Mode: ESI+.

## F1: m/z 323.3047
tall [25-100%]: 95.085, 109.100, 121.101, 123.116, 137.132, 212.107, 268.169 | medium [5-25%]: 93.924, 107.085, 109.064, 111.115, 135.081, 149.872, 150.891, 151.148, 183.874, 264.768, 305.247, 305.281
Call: Tentative composition C20H39N2O+. This scan alone may not settle the call. Elutes at 1084 s.

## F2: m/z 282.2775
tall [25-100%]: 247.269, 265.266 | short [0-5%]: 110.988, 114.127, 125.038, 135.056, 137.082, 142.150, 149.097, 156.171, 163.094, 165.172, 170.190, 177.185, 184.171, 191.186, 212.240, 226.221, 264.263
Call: Ion formula C18H36NO+; adduct and structure open. This scan alone may not settle the call. Some main peaks are unassigned, so the spectrum may be mixed. Elutes at 1109 s.

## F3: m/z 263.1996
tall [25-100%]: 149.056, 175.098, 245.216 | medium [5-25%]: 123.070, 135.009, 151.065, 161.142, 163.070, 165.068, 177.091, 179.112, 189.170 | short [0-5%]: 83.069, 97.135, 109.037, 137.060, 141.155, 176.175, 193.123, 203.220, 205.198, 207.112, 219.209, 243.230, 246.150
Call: Ion formula C17H27O2+; adduct and structure open. This scan alone may not settle the call. Some main peaks are unassigned, so the spectrum may be mixed. Elutes at 1133 s.

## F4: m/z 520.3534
tall [25-100%]: 363.171 [C20H28O4P+], 419.234 [C24H36O4P+], 475.296 [C28H44O4P+] | medium [5-25%]: 307.109 [C16H20O4P+], 461.254 | short [0-5%]: 104.107
Call: [M+NH4]+ of C30H47O4P; best candidate, uncertain: bis(2,4-ditert-butylphenyl) ethyl phosphate, CCOP(=O)(Oc1ccc(C(C)(C)C)cc1C(C)(C)C)Oc1ccc(C(C)(C)C)cc1C(C)(C)C. Confidence 0.63. Elutes at 1141 s.
Ranked candidates for C30H47O4P [M+NH4]+: 0.63 bis(2,4-ditert-butylphenyl) ethyl phosphate, CCOP(=O)(Oc1ccc(C(C)(C)C)cc1C(C)(C)C)Oc1ccc(C(C)(C)C)cc1C(C)(C)C; 0.37 other

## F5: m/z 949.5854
tall [25-100%]: 307.109 [C16H20O4P+], 363.171 [C20H28O4P+] | medium [5-25%]: 251.046 [C12H12O4P+], 419.233 [C24H36O4P+] | short [0-5%]: 519.260
Call: Tentative composition C56H87O8P2+. Confidence 0.68. Elutes at 1150 s.
Ranked candidates for C28H43O4P [2M+H]+: 0.30 bis(2,4-ditert-butylphenyl) hydrogen phosphate, CC(C)(C)c1ccc(OP(=O)(O)Oc2ccc(C(C)(C)C)cc2C(C)(C)C)c(C(C)(C)C)c1; 0.70 other

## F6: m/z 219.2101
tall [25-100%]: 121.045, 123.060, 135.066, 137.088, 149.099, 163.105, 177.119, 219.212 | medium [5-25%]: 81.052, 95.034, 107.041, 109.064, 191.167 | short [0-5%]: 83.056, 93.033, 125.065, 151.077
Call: Ion formula C16H27+; adduct and structure open. This scan alone may not settle the call. Some main peaks are unassigned, so the spectrum may be mixed. Elutes at 1171 s.

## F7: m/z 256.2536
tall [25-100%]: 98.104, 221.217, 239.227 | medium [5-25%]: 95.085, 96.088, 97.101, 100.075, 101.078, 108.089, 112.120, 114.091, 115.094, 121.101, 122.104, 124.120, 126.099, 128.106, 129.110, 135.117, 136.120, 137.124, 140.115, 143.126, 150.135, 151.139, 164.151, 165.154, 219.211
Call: Mass differences fit NH3 to 239.227, H2O + NH3 to 221.217. No confident formula. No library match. Elutes at 1172 s.

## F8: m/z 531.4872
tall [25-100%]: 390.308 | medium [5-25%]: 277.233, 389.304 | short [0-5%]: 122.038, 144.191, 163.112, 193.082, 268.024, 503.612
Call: Tentative composition C34H63N2O2+. This scan alone may not settle the call. Some main peaks are unassigned, so the spectrum may be mixed. Elutes at 1175 s.

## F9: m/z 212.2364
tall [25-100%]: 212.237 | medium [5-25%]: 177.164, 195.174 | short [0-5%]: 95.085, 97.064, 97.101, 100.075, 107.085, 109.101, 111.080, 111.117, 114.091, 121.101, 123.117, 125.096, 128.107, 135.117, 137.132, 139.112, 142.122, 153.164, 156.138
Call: Fragments with one fitting formula: 153.164 C11H21+, 111.117 C8H15+, 97.101 C7H13+. No confident formula. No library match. Elutes at 1177 s.

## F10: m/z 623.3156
tall [25-100%]: 283.018 [C6H13NaO9P+], 443.252 [C21H41NaO6P+], 623.315 [precursor] | medium [5-25%]: 203.052 [C6H12NaO6+], 265.008 [C6H11NaO8P+], 341.304 [C21H41O3+], 461.262 [C21H43NaO7P+], 605.303 [C27H51NaO11P+] | short [0-5%]: 104.106, 156.827, 176.992 [C3H7NaO5P+], 184.073, 184.847, 205.148, 217.902, 311.028, 340.281, 357.057 [C11H18O11P+], 370.172, 373.403, 381.296 [C21H42NaO4+], 422.665, 516.976, 618.901
Call: Likely the lipid LPI 18:0 (C27H53O12P, [M+Na]+). Confidence 0.74. Elutes at 1180 s.

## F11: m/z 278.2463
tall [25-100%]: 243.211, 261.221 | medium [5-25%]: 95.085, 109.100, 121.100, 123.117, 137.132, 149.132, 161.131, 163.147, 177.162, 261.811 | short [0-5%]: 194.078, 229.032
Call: Mass differences fit NH3 to 261.221, H2O + NH3 to 243.211. Tentative formulas, best first: C18H32NO+ 0.85. Top candidate: [M+H]+ of C18H31NO. Assuming C18H32NO+: main product ions: 261.221 C18H29O+, 243.211 C18H27+, 163.147 C12H19+, 149.132 C11H17+, 137.132 C10H17+, 123.117 C9H15+, 121.100 C9H13+, 109.100 C8H13+, 95.085 C7H11+. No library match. Elutes at 1199 s.

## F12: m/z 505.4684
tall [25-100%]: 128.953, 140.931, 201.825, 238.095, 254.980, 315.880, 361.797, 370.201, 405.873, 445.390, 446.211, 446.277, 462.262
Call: Tentative composition C30H62N2NaO2+. Another ion of the same compound would help confirm this. Elutes at 1214 s.

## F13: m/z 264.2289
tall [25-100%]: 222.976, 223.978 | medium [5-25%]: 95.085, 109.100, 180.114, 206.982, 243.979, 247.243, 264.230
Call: No confident formula. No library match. Elutes at 1217 s.

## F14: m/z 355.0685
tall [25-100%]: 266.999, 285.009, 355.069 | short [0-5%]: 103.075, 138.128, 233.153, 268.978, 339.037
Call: Reads as siloxane background ion. Confidence 0.95. Elutes at 1230 s.

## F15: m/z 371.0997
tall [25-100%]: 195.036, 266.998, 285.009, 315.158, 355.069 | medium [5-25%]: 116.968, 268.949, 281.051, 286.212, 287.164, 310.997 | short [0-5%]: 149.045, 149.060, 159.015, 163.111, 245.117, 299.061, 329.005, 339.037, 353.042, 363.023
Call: Reads as siloxane background ion. Confidence 0.95. Elutes at 1233 s.

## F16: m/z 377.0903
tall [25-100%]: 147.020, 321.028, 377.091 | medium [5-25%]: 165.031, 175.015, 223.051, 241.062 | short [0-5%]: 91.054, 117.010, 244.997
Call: Reads as metal adduct ion. Confidence 0.66. Elutes at 1238 s.

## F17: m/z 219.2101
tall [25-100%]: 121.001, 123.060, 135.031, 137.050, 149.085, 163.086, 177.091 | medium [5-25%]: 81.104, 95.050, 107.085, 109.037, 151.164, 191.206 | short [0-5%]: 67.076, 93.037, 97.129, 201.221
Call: Ion formula C16H27+; adduct and structure open. This scan alone may not settle the call. Some main peaks are unassigned, so the spectrum may be mixed. Elutes at 1240 s.

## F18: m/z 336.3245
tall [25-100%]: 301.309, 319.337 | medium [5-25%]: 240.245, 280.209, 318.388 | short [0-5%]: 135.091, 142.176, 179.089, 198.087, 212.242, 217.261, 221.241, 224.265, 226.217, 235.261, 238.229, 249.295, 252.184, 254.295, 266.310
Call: Ion formula C22H42NO+; adduct and structure open. This scan alone may not settle the call. Some main peaks are unassigned, so the spectrum may be mixed. Elutes at 1247 s.

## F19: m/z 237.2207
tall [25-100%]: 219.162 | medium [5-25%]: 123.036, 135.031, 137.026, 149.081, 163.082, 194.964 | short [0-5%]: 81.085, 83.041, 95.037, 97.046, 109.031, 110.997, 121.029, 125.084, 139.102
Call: Ion formula C16H29O+; adduct and structure open. This scan alone may not settle the call. Some main peaks are unassigned, so the spectrum may be mixed. Elutes at 1252 s.

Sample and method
Organism: Homo sapiens
Mass spectrometer: LTQ Orbitrap Velos
Preparation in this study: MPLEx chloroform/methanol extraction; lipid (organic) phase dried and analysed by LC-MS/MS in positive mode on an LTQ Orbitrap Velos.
Time: 12 hours
Treatment: MERS-CoV delta16 mutant infection
Material: Calu-3 2B4 cells
Method: lipidomics, positive mode
Title: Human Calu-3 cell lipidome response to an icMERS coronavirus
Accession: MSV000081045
